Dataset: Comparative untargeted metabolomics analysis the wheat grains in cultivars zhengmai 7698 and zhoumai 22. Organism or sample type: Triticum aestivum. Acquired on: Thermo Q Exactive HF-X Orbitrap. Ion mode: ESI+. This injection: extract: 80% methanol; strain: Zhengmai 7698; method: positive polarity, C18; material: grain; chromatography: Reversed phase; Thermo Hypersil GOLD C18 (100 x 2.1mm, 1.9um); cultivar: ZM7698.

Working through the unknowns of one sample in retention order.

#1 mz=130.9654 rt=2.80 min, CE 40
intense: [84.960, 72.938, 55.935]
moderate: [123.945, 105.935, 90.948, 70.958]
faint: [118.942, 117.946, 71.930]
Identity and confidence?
Reads as inorganic or metal-containing ion. The spectrum may be mixed.

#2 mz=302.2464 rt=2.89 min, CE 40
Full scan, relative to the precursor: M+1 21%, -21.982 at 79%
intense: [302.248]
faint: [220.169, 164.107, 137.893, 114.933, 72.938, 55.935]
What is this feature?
Ion formula probably C20H32NO+. A better scan would help confirm this.
Ranked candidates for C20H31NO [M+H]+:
- OC(CCN1CCCCC1)(c1ccccc1)C1CCCCC1 (0.17)
- not listed (0.83)
Assigned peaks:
- 164.107 C10H14NO+ (loss of C10H18)
- 220.169 C14H22NO+ (loss of C6H10)
- 302.248 C20H32NO+ (precursor)

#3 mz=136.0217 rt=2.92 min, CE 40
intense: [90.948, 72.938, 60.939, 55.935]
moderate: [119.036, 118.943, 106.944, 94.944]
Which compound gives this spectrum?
Reads as inorganic or metal-containing ion. The spectrum may be mixed.

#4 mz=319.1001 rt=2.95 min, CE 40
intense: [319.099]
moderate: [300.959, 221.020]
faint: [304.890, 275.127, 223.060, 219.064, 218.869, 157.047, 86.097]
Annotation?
Precursor loses C6H10O5 to 157.047. Fragments with one fitting formula: 86.097 C5H12N+.

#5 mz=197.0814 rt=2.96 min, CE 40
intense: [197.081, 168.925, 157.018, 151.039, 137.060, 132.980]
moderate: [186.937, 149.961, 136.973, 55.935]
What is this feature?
Ion formula probably C10H13O4+. This spectrum alone may not be enough to confirm it. Much of the strong signal is not assigned to this ion. The spectrum may be mixed.

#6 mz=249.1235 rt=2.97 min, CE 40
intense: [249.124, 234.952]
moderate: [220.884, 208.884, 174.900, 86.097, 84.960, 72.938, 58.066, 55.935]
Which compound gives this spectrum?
Reads as inorganic or metal-containing ion. The spectrum may be mixed.

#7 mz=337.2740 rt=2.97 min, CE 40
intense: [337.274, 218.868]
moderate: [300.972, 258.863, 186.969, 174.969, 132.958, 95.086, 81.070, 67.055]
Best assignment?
The ion is C21H37O3+. A better scan would help confirm this. Much of the strong signal is not assigned to this ion. The spectrum may be mixed.

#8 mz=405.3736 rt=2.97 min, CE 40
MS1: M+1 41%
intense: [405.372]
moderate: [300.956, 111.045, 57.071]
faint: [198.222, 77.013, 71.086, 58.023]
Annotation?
Ion formula probably C27H49O2+. A better scan would help confirm this.

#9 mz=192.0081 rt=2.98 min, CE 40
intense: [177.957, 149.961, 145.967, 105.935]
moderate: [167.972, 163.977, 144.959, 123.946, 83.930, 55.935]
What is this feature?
Reads as inorganic or metal-containing ion. The spectrum may be mixed.

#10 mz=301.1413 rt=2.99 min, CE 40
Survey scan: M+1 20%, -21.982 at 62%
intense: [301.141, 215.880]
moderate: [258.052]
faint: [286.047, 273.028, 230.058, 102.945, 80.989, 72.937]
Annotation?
The ion is C16H22NaO4+. This ion alone may not settle the call.

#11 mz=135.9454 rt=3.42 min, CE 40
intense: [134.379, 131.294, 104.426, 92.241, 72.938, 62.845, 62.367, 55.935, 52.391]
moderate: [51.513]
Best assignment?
Reads as inorganic or metal-containing ion. A better scan would help confirm this. The spectrum may be mixed.

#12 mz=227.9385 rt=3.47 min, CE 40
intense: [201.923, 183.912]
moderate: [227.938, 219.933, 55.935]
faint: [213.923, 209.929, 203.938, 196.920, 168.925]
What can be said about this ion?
Reads as inorganic or metal-containing ion.

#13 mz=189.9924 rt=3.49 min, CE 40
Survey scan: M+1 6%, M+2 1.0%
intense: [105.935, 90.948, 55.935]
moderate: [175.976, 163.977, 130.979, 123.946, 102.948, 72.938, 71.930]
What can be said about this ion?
Reads as inorganic or metal-containing ion.

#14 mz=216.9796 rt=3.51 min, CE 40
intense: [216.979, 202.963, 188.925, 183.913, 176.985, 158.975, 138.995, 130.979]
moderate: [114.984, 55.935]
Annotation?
Reads as inorganic or metal-containing ion. The spectrum may be mixed.

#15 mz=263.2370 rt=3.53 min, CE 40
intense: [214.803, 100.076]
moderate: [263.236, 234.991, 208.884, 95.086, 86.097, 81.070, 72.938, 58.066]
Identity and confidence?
Fragments with one fitting formula: 95.086 C7H11+, 81.070 C6H9+, 58.066 C3H8N+. The spectrum may be mixed.

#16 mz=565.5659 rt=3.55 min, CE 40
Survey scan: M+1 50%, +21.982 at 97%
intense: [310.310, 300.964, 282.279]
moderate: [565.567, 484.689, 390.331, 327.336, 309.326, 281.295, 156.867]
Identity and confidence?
Ion formula probably C36H73N2O2+.
Ranked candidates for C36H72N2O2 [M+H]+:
- N-[2-(hexadecanoylamino)ethyl]octadecanamide, CCCCCCCCCCCCCCCCCC(=O)NCCNC(=O)CCCCCCCCCCCCCCC (0.39)
- N-[4-(hexadecanoylamino)butyl]hexadecanamide, CCCCCCCCCCCCCCCC(=O)NCCCCNC(=O)CCCCCCCCCCCCCCC (0.03)
- not listed (0.58)
Assigned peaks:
- 281.295 C18H37N2+
- 282.279 C18H36NO+
- 309.326 C20H41N2+
- 310.310 C20H40NO+
- 565.567 C36H73N2O2+ (precursor)

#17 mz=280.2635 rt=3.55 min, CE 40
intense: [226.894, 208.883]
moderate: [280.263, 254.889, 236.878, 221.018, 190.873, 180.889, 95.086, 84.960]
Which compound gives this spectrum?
Fragments with one fitting formula: 95.086 C7H11+. The spectrum may be mixed.

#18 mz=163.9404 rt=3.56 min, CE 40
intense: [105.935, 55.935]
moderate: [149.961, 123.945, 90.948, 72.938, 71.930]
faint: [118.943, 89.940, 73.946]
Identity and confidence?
Reads as inorganic or metal-containing ion. The spectrum may be mixed.

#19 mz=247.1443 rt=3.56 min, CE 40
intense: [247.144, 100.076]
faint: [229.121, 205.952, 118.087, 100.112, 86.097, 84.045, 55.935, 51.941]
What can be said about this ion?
Fragments with one fitting formula: 100.112 C6H14N+, 100.076 C5H10NO+, 86.097 C5H12N+, 84.045 C4H6NO+. Tentative formulas, best first: C14H19N2O2+, score 0.22. The spectrum may be mixed.

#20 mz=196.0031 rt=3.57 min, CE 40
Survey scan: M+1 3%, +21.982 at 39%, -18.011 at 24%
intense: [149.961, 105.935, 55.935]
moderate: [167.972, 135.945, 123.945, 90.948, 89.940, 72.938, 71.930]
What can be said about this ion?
Reads as inorganic or metal-containing ion.

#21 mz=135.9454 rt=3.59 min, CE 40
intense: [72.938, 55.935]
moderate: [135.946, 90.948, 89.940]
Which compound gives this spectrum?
Reads as inorganic or metal-containing ion. The spectrum may be mixed.

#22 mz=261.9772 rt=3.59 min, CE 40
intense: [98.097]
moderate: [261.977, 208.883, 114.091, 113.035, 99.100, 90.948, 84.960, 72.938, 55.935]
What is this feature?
Reads as inorganic or metal-containing ion. The spectrum may be mixed.

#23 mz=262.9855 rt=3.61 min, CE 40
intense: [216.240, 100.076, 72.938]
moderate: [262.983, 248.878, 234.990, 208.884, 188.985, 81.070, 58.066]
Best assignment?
Precursor loses C2H2O3 to 188.985. Fragments with one fitting formula: 58.066 C3H8N+. The spectrum may be mixed.

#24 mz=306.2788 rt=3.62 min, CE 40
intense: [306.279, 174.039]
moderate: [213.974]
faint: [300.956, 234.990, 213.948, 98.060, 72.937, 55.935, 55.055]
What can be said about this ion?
Ion formula probably C20H36NO+. This spectrum alone may not be enough to confirm it. Much of the strong signal is not assigned to this ion. The spectrum may be mixed.

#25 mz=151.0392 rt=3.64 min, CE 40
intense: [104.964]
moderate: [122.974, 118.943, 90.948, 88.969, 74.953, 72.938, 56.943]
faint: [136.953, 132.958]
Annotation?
Reads as inorganic or metal-containing ion. The spectrum may be mixed.

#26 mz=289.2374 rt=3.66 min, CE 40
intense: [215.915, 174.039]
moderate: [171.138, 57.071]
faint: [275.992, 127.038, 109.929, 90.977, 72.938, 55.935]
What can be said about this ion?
Ion formula probably C16H33O4+. A better scan would help confirm this. The spectrum may be mixed.

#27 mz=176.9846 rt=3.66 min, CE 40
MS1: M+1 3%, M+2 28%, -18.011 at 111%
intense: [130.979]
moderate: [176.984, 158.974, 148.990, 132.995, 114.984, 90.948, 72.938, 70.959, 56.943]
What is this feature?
Reads as inorganic or metal-containing ion.

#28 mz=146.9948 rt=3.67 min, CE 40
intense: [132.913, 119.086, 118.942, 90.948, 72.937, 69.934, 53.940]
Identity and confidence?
Reads as inorganic or metal-containing ion. The spectrum may be mixed.

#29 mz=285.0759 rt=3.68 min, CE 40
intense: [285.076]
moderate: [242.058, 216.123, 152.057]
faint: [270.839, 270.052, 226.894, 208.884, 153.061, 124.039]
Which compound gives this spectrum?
The ion is C16H13O5+. A better scan would help confirm this. The spectrum may be mixed.

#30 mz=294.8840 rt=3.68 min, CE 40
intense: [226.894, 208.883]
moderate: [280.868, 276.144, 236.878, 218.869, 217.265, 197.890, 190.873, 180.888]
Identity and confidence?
Reads as inorganic or metal-containing ion. The spectrum may be mixed.

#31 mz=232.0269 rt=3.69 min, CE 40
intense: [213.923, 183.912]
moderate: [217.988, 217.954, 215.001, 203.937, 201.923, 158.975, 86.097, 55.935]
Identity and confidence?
Reads as inorganic or metal-containing ion. The spectrum may be mixed.

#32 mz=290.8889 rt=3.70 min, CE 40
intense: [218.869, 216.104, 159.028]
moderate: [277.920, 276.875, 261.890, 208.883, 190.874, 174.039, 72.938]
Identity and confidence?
Reads as inorganic or metal-containing ion. The spectrum may be mixed.

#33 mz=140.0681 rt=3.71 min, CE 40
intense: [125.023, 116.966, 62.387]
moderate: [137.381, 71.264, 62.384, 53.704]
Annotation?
Ion formula probably C5H11NNaO2+. May be an in-source fragment. Much of the strong signal is not assigned to this ion. The spectrum may be mixed.

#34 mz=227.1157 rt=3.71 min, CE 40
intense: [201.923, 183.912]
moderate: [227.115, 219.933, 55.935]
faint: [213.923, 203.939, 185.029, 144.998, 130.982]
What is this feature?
The ion is C12H16N2NaO+. This ion alone may not settle the call. Much of the strong signal is not assigned to this ion. The spectrum may be mixed.
